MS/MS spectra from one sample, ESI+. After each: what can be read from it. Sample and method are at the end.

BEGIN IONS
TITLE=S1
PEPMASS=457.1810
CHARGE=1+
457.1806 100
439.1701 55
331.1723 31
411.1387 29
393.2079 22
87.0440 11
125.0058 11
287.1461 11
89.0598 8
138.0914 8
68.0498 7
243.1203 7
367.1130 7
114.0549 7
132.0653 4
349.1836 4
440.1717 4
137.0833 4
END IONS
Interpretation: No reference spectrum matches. No formula scored well. Neutral losses: H2O to 439.1701, C2H6O to 411.1387. Low-mass fragments fit 138.0914 C8H12NO+, 132.0653 C5H10NO3+, 114.0549 C5H8NO2+, 89.0598 C4H9O2+, 87.0440 C4H7O2+, 68.0498 C4H6N+. Commonly read as 89.0598 (polyethylene glycol unit), though other structures fit. Elutes at 2.0 min.

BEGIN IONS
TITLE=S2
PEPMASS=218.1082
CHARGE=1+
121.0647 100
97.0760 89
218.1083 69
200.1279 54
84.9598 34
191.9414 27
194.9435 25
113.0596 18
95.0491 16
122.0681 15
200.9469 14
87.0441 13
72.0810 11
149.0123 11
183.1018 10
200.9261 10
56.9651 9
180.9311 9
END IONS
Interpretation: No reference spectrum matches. No formula scored well. Low-mass fragments fit 97.0760 C5H9N2+. Elutes at 2.0 min.

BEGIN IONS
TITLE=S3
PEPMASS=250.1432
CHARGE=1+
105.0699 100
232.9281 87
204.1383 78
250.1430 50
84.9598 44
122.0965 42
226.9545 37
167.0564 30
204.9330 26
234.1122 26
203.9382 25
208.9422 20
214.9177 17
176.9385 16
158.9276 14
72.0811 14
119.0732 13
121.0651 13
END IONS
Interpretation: Best ion formula, uncertain: C14H20NO3+. Elutes at 1.9 min.

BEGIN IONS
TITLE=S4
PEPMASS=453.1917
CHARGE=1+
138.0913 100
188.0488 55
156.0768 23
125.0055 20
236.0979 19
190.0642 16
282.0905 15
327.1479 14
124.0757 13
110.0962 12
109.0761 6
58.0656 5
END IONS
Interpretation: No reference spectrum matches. Formula candidates: C19H29N6O5S+ (score 0.11, explains 100%). Low-mass fragments fit 156.0768 C6H10N3O2+, 138.0913 C8H12NO+, 124.0757 C7H10NO+, 110.0962 C7H12N+, 109.0761 C6H9N2+, 58.0656 C3H8N+. Elutes at 1.9 min.

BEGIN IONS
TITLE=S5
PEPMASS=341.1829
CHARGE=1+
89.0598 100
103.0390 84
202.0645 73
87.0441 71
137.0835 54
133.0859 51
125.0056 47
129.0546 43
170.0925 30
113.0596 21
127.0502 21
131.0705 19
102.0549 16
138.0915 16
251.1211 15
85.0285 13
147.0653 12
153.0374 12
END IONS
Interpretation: Best ion formula, uncertain: C18H26N2NaO3+. This ion alone may not settle the call. (p = 0.55). Elutes at 2.0 min.
Assigned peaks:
- 85.0285 C4H5O2+
- 87.0441 C4H7O2+
- 102.0549 C4H8NO2+
- 103.0390 C4H7O3+
- 113.0596 C6H9O2+
- 127.0502 C5H7N2O2+
- 129.0546 C6H9O3+
- 131.0705 C6H11O3+
- 137.0835 C8H11NO+•
- 138.0915 C8H12NO+

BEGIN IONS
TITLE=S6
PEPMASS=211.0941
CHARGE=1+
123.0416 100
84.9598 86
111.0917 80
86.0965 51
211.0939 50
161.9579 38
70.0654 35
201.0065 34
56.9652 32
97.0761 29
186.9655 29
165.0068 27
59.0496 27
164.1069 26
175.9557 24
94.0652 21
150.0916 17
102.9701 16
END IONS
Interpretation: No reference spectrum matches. No formula scored well. Low-mass fragments fit 94.0652 C6H8N+, 70.0654 C4H8N+, 59.0496 C3H7O+. Commonly read as 70.0654 (proline immonium), though other structures fit. Elutes at 1.9 min.

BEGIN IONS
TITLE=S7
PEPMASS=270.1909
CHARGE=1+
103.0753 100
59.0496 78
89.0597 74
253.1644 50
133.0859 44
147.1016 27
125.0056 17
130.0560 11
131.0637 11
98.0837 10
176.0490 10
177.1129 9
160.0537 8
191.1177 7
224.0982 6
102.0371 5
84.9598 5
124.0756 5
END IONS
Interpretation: [M+NH4]+ of C11H24O6, probably 2,5,8,11,14-Pentaoxahexadecan-16-ol, COCCOCCOCCOCCOCCO. Class: Organooxygen compounds. (p = 0.88). Elutes at 1.9 min.
Assigned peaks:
- 59.0496 C3H7O+
- 89.0597 C4H9O2+ loss of C7H19NO4
- 103.0753 C5H11O2+ (piece *CCOCCOC)
- 147.1016 C7H15O3+ (piece *CCOCCOCCOC)
- 177.1129 C8H17O4+ loss of C3H11NO2
- 253.1644 C11H25O6+ loss of NH3
Structure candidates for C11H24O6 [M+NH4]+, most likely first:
- 2,5,8,11,14-Pentaoxahexadecan-16-ol, COCCOCCOCCOCCOCCO, p=0.88
- not listed, p=0.12

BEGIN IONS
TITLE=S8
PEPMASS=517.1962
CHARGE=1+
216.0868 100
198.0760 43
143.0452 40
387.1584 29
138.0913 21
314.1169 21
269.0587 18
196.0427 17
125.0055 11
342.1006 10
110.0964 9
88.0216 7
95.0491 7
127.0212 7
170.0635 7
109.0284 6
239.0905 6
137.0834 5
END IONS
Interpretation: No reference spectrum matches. Formula candidates: C21H33N4O9S+ (score 0.23, explains 100%). Neutral losses: C8H13NO5 to 314.1169. Low-mass fragments fit 143.0452 C5H7N2O3+, 138.0913 C8H12NO+, 110.0964 C7H12N+, 109.0284 C6H5O2+, 95.0491 C6H7O+. Elutes at 1.9 min.

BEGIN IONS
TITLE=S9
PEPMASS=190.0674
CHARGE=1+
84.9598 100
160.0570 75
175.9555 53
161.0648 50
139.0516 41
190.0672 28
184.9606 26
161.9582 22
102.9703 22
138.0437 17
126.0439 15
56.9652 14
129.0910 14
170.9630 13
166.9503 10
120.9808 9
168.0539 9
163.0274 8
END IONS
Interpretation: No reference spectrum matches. No formula scored well. Neutral losses: CH2O to 160.0570. Low-mass fragments fit 129.0910 C7H13O2+. Elutes at 2.0 min.

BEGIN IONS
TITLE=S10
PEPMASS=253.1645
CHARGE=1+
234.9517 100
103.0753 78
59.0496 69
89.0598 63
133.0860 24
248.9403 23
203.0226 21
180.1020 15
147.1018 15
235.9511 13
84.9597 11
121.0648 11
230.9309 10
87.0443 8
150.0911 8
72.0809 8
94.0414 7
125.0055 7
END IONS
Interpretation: Ion formula C11H25O6+; adduct and structure open. (p = 0.98). Elutes at 1.9 min.
Assigned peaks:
- 59.0496 C3H7O+ loss of C8H18O5
- 87.0443 C4H7O2+ loss of C7H18O4
- 89.0598 C4H9O2+ loss of C7H16O4
- 103.0753 C5H11O2+ loss of C6H14O4
- 121.0648 C8H9O+ loss of C3H16O5
- 147.1018 C7H15O3+ loss of C4H10O3

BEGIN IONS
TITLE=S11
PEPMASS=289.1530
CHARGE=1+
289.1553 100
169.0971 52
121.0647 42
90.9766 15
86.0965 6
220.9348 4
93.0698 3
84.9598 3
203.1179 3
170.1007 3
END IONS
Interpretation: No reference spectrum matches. No formula scored well. Low-mass fragments fit 169.0971 C8H13N2O2+, 121.0647 C8H9O+, 93.0698 C7H9+, 86.0965 C5H12N+. Elutes at 2.0 min.

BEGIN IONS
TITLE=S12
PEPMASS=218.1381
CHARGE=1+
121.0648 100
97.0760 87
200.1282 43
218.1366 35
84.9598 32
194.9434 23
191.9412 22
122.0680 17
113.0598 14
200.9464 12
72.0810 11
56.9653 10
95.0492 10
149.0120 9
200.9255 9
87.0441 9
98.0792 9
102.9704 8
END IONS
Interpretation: Ion formula C10H20NO4+; adduct and structure open. A better scan would help confirm this. Elutes at 2.0 min.

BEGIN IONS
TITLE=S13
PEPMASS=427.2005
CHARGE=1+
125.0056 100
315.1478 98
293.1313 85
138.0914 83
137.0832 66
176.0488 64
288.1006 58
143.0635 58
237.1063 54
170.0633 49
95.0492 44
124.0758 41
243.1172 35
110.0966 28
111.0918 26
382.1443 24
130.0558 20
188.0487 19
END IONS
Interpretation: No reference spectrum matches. Formula candidates: C19H31N4O5S+ (score 0.20, explains 96%). Low-mass fragments fit 138.0914 C8H12NO+, 124.0758 C7H10NO+, 111.0918 C6H11N2+, 110.0966 C7H12N+, 95.0492 C6H7O+. Elutes at 1.9 min.

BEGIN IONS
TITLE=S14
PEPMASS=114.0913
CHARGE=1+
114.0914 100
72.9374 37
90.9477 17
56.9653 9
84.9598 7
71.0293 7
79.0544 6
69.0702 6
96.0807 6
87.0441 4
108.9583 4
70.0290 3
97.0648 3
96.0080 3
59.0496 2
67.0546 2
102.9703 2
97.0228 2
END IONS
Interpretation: Ion formula C6H12NO+; adduct and structure open. Elutes at 1.9 min.

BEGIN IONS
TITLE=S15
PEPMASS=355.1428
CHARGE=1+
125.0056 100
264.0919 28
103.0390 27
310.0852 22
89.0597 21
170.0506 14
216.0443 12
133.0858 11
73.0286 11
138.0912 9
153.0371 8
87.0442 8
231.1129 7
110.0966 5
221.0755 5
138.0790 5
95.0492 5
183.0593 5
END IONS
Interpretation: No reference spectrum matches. Formula candidates: C15H23N4O4S+ (score 0.13, explains 94%). Neutral losses: C2H7N to 310.0852. Low-mass fragments fit 138.0912 C8H12NO+, 103.0390 C4H7O3+, 89.0597 C4H9O2+, 87.0442 C4H7O2+, 73.0286 C3H5O2+. Commonly read as 89.0597 (polyethylene glycol unit), though other structures fit. Elutes at 1.9 min.

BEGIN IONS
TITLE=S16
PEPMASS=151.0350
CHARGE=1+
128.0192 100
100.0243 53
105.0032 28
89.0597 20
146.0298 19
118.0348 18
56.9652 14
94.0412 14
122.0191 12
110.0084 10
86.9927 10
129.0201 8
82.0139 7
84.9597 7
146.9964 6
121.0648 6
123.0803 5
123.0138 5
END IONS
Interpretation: Reads as magnesium adduct ion (MgC5H7N2O2+). (p = 0.79). Elutes at 2.0 min.

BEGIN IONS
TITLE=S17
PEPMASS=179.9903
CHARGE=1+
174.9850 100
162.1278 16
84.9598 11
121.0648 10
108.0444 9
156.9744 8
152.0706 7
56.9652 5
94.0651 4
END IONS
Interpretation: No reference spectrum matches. No formula scored well. Elutes at 1.9 min.

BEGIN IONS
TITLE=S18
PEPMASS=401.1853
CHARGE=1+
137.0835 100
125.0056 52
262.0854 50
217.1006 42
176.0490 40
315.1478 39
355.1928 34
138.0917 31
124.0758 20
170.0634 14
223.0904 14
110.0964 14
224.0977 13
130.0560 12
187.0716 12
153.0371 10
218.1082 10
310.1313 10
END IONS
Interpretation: Best ion formula, uncertain: C17H29N4O5S+. This ion alone may not settle the call. (p = 0.57). Elutes at 1.9 min.
Assigned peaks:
- 110.0964 C7H12N+
- 124.0758 C7H10NO+
- 125.0056 C6H5OS+
- 137.0835 C8H11NO+•
- 138.0917 C8H12NO+
- 153.0371 C8H9OS+
- 170.0634 C8H12NOS+
- 187.0716 C7H11N2O4+
- 223.0904 C11H15N2OS+ loss of C6H14N2O4
- 224.0977 C11H16N2OS+•
- 262.0854 C9H16N3O4S+ loss of C8H13NO
- 315.1478 C13H23N4O3S+ loss of C4H6O2

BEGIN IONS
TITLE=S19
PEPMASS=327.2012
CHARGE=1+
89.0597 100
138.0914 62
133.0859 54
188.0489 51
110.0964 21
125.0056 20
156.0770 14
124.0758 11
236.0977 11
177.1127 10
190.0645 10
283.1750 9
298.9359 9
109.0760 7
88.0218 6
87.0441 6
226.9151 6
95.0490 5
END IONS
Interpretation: [M+H]+ of C14H30O8: heptaethylene glycol, OCCOCCOCCOCCOCCOCCOCCO. Some main peaks are unassigned, so the spectrum may be mixed. Elutes at 2.0 min.

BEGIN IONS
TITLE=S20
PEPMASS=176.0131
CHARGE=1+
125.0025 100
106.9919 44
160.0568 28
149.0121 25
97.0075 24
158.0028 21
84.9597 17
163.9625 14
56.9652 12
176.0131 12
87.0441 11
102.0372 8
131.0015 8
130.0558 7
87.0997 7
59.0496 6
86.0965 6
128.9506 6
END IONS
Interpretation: Reads as calcium adduct ion (CaC6H6N3O+). (p = 0.83). Elutes at 2.0 min.

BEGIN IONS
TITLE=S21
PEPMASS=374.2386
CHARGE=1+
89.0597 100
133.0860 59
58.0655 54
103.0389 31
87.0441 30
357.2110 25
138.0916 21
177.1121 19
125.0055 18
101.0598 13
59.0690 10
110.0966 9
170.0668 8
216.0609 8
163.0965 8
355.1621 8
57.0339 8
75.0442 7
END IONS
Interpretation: Ion formula C15H36NO9+; adduct and structure open. Class: Glycerolipids. A better scan would help confirm this. (p = 0.95). Elutes at 1.9 min.
Assigned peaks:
- 57.0339 C3H5O+
- 75.0442 C3H7O2+
- 87.0441 C4H7O2+
- 89.0597 C4H9O2+
- 101.0598 C5H9O2+
- 103.0389 C4H7O3+
- 163.0965 C7H15O4+
- 170.0668 C4H12NO6+
- 177.1121 C8H17O4+ loss of C7H19NO5
- 357.2110 C15H33O9+ loss of NH3

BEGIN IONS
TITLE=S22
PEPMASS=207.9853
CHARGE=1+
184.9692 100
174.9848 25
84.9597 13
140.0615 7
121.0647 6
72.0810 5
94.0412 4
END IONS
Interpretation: Reads as inorganic or metal-containing ion. (p = 0.80). Elutes at 2.0 min.

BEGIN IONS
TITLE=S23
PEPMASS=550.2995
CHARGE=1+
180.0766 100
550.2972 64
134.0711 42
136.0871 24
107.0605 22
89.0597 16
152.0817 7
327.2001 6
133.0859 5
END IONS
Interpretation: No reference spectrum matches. No formula scored well. Low-mass fragments fit 152.0817 C7H10N3O+, 136.0871 C7H10N3+, 134.0711 C7H8N3+, 107.0605 C6H7N2+, 89.0597 C4H9O2+. Commonly read as 89.0597 (polyethylene glycol unit), though other structures fit. Elutes at 1.9 min.

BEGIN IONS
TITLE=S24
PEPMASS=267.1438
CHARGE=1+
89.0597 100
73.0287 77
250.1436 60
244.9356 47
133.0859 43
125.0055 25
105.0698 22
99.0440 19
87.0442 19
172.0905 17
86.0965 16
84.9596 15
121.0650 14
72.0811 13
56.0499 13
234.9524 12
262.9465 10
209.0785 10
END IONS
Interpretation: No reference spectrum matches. No formula scored well. Low-mass fragments fit 89.0597 C4H9O2+, 87.0442 C4H7O2+, 86.0965 C5H12N+, 73.0287 C3H5O2+, 72.0811 C4H10N+, 56.0499 C3H6N+. Commonly read as 89.0597 (polyethylene glycol unit), 86.0965 (leucine or isoleucine immonium), though other structures fit. Elutes at 1.9 min.

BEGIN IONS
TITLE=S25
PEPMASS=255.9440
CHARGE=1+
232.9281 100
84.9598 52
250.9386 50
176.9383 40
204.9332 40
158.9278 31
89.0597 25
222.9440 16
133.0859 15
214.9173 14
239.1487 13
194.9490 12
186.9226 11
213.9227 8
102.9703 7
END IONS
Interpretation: Reads as inorganic or metal-containing ion. (p = 0.80). Elutes at 1.9 min.

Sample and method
Sample origin: Homo sapiens
MS platform: Q Exactive
Study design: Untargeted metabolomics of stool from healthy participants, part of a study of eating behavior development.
Extract: ethanol-water (9:1)
Method: C18 RP-UHPLC, Q Exactive, positive mode
Clinical group: healthy
Material: stool
Data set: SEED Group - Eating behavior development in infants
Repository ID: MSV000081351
